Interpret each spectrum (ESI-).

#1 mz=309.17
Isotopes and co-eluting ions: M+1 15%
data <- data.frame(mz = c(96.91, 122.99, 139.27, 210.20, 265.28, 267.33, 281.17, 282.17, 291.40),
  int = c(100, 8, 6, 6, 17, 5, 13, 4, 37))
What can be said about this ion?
Best ion formula, uncertain: C14H29O5S-. The call may need more than this one scan. Retention 104.9 min. Energy setting: 35.

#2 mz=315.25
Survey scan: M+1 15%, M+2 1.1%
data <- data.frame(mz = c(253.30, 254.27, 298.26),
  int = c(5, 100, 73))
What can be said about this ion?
Ion formula C18H35O4-; adduct and structure open. This scan alone may not settle the call. Retention 101.6 min. Energy setting: 35.

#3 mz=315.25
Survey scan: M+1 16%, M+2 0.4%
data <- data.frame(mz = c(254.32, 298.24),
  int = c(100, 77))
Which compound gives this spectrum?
Ion formula C18H35O4-; adduct and structure open. This scan alone may not settle the call. Retention 101.6 min. Energy setting: 35.

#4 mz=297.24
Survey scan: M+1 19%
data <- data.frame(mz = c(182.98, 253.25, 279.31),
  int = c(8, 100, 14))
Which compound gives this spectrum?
Best ion formula, uncertain: C18H33O3-. This ion alone may not settle the call. Retention 101.5 min. Energy setting: 35.

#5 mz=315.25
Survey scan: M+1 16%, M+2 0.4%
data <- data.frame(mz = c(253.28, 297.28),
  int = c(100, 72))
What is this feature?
Ion formula C18H35O4-; adduct and structure open. This scan alone may not settle the call. Retention 101.6 min. Energy setting: 35.

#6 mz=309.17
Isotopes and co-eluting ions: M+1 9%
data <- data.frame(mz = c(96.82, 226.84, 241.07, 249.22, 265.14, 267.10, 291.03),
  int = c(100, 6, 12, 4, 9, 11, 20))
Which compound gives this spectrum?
Best ion formula, uncertain: C14H29O5S-. The call may need more than this one scan. Retention 105.0 min. Energy setting: 35.

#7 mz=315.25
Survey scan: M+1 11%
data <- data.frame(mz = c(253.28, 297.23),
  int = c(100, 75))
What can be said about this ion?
Best ion formula, uncertain: C18H35O4-. The call may need more than this one scan. Retention 100.8 min. Energy setting: 35.

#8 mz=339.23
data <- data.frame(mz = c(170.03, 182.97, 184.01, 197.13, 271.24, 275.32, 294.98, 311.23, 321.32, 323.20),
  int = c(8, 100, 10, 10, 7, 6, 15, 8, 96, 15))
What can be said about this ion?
Best ion formula, uncertain: C23H31O2-. The call may need more than this one scan. The spectrum may be mixed. Retention 98.9 min. Energy setting: 35.

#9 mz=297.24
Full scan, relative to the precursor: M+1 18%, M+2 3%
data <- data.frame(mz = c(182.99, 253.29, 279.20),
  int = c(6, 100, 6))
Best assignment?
Best ion formula, uncertain: C18H33O3-. This ion alone may not settle the call. Retention 101.9 min. Energy setting: 35.

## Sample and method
Instrument: LTQ-FT (Thermo Fisher Scientific)
Sample metadata: blank injection
Title: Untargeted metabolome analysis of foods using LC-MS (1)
